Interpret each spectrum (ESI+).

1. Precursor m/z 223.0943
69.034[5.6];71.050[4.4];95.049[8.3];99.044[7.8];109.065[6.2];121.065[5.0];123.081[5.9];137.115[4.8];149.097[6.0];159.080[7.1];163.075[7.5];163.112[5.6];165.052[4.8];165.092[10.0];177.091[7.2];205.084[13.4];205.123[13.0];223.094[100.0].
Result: Likely formula C10H16O4 ([M+Na]+, ion C10H16NaO4+). Eluted at 1.9 min.
Assigned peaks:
- 69.034 C4H5O+ loss of C6H11NaO3
- 71.050 C4H7O+ loss of C6H9NaO3
- 95.049 C6H7O+ loss of C4H9NaO3
- 99.044 C5H7O2+ loss of C5H9NaO2
- 109.065 C7H9O+ loss of C3H7NaO3
- 121.065 C8H9O+ loss of C2H7NaO3
- 123.081 C8H11O+ loss of C2H5NaO3
- 149.097 C10H13O+ loss of H3NaO3
- 163.075 C10H11O2+ loss of H5NaO2
- 165.052 C7H10NaO3+ loss of C3H6O
- 165.092 C10H13O2+ loss of H3NaO2
- 205.084 C10H14NaO3+ loss of H2O
- 223.094 C10H16NaO4+ precursor

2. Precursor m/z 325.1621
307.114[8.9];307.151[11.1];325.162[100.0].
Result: Likely formula C15H26O6 ([M+Na]+, ion C15H26NaO6+). This scan alone may not settle the call. Eluted at 1.4 min.
Assigned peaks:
- 307.151 C15H24NaO5+ loss of H2O
- 325.162 C15H26NaO6+ precursor

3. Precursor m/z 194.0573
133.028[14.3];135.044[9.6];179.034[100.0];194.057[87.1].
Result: Likely calcium adduct ion: CaC4H14N2O4+. Eluted at 2.0 min.

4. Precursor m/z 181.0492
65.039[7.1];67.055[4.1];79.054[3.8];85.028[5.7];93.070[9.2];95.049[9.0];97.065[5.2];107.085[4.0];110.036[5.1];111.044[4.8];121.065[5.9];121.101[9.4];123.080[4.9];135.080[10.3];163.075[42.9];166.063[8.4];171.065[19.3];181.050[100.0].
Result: Composition C9H9O4+; not identified further. Eluted at 2.1 min.

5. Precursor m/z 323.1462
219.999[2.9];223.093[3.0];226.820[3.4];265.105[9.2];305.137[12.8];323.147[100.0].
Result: Likely formula C15H24O6 ([M+Na]+, ion C15H24NaO6+). Eluted at 1.7 min.

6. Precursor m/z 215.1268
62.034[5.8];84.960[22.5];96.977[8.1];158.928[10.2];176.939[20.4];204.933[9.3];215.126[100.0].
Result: Likely inorganic or metal-containing ion. Eluted at 1.8 min.

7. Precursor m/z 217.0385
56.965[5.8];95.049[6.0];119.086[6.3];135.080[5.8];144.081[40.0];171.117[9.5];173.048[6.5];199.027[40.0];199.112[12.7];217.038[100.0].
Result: Precursor loses H2O to 199.027, CO2 to 173.048. Small ions: 95.049 C6H7O+. Eluted at 1.5 min.

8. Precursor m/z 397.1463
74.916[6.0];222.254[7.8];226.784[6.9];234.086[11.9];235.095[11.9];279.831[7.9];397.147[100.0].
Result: Best ion formula, uncertain: C17H26NaO9+. Eluted at 1.9 min.

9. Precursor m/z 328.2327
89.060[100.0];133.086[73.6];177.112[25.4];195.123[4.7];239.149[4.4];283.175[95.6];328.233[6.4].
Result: [M+NH4]+ of C14H30O7; best candidate, uncertain: CCOCCOCCOCCOCCOCCOCCO. Eluted at 1.4 min.
Ranked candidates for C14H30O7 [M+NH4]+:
- CCOCCOCCOCCOCCOCCOCCO (0.63)
- something else (0.37)
Assigned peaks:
- 89.060 C4H9O2+
- 133.086 C6H13O3+ loss of C8H21NO4
- 177.112 C8H17O4+ loss of C6H17NO3
- 195.123 C8H19O5+ loss of C6H15NO2
- 239.149 C10H23O6+ loss of C4H11NO
- 283.175 C12H27O7+ loss of C2H7N
- 328.233 C14H34NO7+ precursor

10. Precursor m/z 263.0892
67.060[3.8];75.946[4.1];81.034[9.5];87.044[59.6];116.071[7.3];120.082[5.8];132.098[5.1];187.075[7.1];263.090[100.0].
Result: Best ion formula, uncertain: C12H16NaO5+. This ion alone may not settle the call. Eluted at 1.9 min.
Assigned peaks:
- 81.034 C5H5O+ loss of C7H11NaO4
- 87.044 C4H7O2+ loss of C8H9NaO3
- 187.075 C12H11O2+ loss of H5NaO3
- 263.090 C12H16NaO5+ precursor

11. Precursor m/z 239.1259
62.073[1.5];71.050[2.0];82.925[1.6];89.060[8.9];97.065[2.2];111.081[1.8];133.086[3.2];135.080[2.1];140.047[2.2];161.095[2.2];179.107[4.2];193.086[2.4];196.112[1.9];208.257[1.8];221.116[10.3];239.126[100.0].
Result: Likely formula C11H20O4 ([M+Na]+, ion C11H20NaO4+). This scan alone may not settle the call. Eluted at 1.9 min.
Assigned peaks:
- 71.050 C4H7O+ loss of C7H13NaO3
- 89.060 C4H9O2+ loss of C7H11NaO2
- 97.065 C6H9O+ loss of C5H11NaO3
- 111.081 C7H11O+ loss of C4H9NaO3
- 133.086 C6H13O3+ loss of C5H7NaO
- 135.080 C9H11O+ loss of C2H9NaO3
- 161.095 C11H13O+ loss of H7NaO3
- 179.107 C11H15O2+ loss of H5NaO2
- 221.116 C11H18NaO3+ loss of H2O
- 239.126 C11H20NaO4+ precursor

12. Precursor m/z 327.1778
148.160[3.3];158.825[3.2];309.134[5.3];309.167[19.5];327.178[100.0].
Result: Best ion formula, uncertain: C15H28NaO6+. Eluted at 1.9 min.
Assigned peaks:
- 309.167 C15H26NaO5+ loss of H2O
- 327.178 C15H28NaO6+ precursor

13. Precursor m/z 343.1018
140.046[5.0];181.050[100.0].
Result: [M+H-H2O]+ of C15H20O10; a weak lead is COc1cc(C(=O)OCC2OC(O)C(O)C(O)C2O)cc(OC)c1O or something close to it. Class: Tannins. Eluted at 1.9 min.
Ranked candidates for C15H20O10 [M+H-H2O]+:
- COc1cc(C(=O)OCC2OC(O)C(O)C(O)C2O)cc(OC)c1O (0.58)
- Benzoic acid + 1O, 2MeO, O-Hex, COc1cc(C(=O)OC2OC(CO)C(O)C(O)C2O)cc(OC)c1O (0.05)
- something else (0.37)
Assigned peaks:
- 181.050 C9H9O4+ loss of C6H10O5

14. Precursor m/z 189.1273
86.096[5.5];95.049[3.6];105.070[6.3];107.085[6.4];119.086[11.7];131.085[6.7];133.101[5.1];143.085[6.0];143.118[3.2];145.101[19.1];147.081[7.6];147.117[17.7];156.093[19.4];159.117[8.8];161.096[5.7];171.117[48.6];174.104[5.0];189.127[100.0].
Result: Precursor loses H2O to 171.117, CH2O to 159.117, C2H2O to 147.117, C3H6 to 147.081. Small ions: 171.117 C13H15+, 159.117 C12H15+, 147.117 C11H15+, 145.101 C11H13+, 143.085 C11H11+, 133.101 C10H13+, 131.085 C10H11+, 119.086 C9H11+, 107.085 C8H11+, 105.070 C8H9+, 95.049 C6H7O+. Eluted at 2.1 min.

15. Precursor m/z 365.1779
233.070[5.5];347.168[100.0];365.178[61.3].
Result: Precursor loses H2O to 347.168. Formula candidates: C20H29O4S+ (45% of fragment height). Eluted at 2.0 min.

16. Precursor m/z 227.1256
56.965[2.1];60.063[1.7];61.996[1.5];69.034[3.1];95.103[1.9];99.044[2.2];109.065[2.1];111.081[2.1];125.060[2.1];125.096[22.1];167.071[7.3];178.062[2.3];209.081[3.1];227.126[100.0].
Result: Small ions: 167.071 C9H11O3+, 99.044 C5H7O2+. Eluted at 1.4 min.

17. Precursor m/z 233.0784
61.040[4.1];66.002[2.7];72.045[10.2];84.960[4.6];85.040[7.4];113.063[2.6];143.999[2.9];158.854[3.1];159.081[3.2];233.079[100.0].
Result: Likely inorganic or metal-containing ion. This scan alone may not settle the call. Eluted at 1.6 min.

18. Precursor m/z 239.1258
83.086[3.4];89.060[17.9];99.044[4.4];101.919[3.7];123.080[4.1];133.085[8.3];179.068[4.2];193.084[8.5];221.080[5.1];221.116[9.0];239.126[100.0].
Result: Best ion formula, uncertain: C11H20NaO4+. Eluted at 1.5 min.
Assigned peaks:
- 83.086 C6H11+ loss of C5H9NaO4
- 89.060 C4H9O2+ loss of C7H11NaO2
- 99.044 C5H7O2+ loss of C6H13NaO2
- 123.080 C8H11O+ loss of C3H9NaO3
- 133.085 C6H13O3+ loss of C5H7NaO
- 179.068 C8H12NaO3+ loss of C3H8O
- 193.084 C9H14NaO3+ loss of C2H6O
- 239.126 C11H20NaO4+ precursor

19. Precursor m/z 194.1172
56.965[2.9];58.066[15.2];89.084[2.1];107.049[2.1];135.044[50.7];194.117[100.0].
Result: Likely formula C11H16NO2 ([M]+, ion C11H16NO2+). Eluted at 1.7 min.
Ranked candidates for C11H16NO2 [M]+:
- (4-carboxyphenyl)methyl-trimethylazanium, C[N+](C)(C)Cc1ccc(C(=O)O)cc1 (0.51)
- (3-carboxyphenyl)methyl-trimethylazanium, C[N+](C)(C)Cc1cccc(C(=O)O)c1 (0.06)
- something else (0.43)
Assigned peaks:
- 58.066 C3H8N+ loss of C8H8O2
- 107.049 C7H7O+ loss of C4H9NO
- 135.044 C8H7O2+ loss of C3H9N
- 194.117 C11H16NO2+ precursor

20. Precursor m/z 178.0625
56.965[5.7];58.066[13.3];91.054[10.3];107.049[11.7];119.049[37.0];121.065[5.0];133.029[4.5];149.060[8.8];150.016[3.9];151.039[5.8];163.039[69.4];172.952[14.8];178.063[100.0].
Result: Likely calcium adduct ion: CaC4H14N2O3+. Eluted at 2.0 min.

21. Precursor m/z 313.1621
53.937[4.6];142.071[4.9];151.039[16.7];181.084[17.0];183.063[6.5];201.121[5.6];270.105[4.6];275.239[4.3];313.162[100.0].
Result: Best ion formula, uncertain: C14H26NaO6+. Eluted at 1.5 min.
Assigned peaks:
- 151.039 C8H7O3+ loss of C6H19NaO3
- 181.084 C8H14NaO3+ loss of C6H12O3
- 183.063 C7H12NaO4+ loss of C7H14O2
- 313.162 C14H26NaO6+ precursor

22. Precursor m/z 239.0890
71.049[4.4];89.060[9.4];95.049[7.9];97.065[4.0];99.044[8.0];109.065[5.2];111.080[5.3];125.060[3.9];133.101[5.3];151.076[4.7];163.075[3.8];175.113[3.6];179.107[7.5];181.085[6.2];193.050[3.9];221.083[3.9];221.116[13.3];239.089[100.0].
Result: Likely formula C10H16O5 ([M+Na]+, ion C10H16NaO5+). This scan alone may not settle the call. Eluted at 2.0 min.
Assigned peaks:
- 71.049 C4H7O+ loss of C6H9NaO4
- 89.060 C4H9O2+ loss of C6H7NaO3
- 95.049 C6H7O+ loss of C4H9NaO4
- 97.065 C6H9O+ loss of C4H7NaO4
- 99.044 C5H7O2+ loss of C5H9NaO3
- 109.065 C7H9O+ loss of C3H7NaO4
- 111.080 C7H11O+ loss of C3H5NaO4
- 125.060 C7H9O2+ loss of C3H7NaO3
- 151.076 C9H11O2+ loss of CH5NaO3
- 163.075 C10H11O2+ loss of H5NaO3
- 239.089 C10H16NaO5+ precursor

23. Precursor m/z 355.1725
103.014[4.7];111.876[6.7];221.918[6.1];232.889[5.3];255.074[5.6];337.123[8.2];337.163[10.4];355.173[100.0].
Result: Best ion formula, uncertain: C16H28NaO7+. This scan alone may not settle the call. Eluted at 2.0 min.

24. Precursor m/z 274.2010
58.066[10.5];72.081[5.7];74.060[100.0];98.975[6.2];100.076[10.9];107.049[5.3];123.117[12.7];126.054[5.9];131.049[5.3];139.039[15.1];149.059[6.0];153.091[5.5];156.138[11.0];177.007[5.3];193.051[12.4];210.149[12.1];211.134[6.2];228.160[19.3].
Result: Precursor loses C2H6O to 228.160. Formula candidates: C14H28NO4+ (76% of fragment height). If C14H28NO4+: fragments: 228.160 C12H22NO3+, 211.134 C12H19O3+, 210.149 C12H20NO2+, 156.138 C9H18NO+, 149.059 C9H9O2+, 139.039 C7H7O3+, 131.049 C9H7O+, 126.054 C6H8NO2+, 123.117 C9H15+, 107.049 C7H7O+, 100.076 C5H10NO+, 74.060 C3H8NO+, 72.081 C4H10N+, 58.066 C3H8N+. Eluted at 2.1 min.

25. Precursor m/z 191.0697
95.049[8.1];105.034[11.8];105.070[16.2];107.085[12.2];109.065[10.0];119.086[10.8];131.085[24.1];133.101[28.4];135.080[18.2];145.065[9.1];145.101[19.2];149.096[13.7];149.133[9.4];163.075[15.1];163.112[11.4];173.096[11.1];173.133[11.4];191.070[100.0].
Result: Best ion formula, uncertain: C11H11O3+. This scan alone may not settle the call. Eluted at 2.1 min.
Assigned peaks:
- 95.049 C6H7O+ loss of C5H4O2
- 105.034 C7H5O+ loss of C4H6O2
- 105.070 C8H9+ loss of C3H2O3
- 107.085 C8H11+ loss of C3O3
- 109.065 C7H9O+ loss of C4H2O2
- 119.086 C9H11+ loss of C2O3
- 135.080 C9H11O+ loss of C2O2
- 145.065 C10H9O+ loss of CH2O2
- 163.075 C10H11O2+ loss of CO
- 191.070 C11H11O3+ precursor

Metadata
Source: Homo sapiens
Acquired on: Q Exactive
Method: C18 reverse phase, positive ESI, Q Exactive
Time: day 16
Clinical group: Staphylococcus aureus device infection
Extract: ethanol-water (1:1)
Material: skin swab
Treatment: bacteriophage therapy with antibiotics
Data set: Bacteriophage
Tags: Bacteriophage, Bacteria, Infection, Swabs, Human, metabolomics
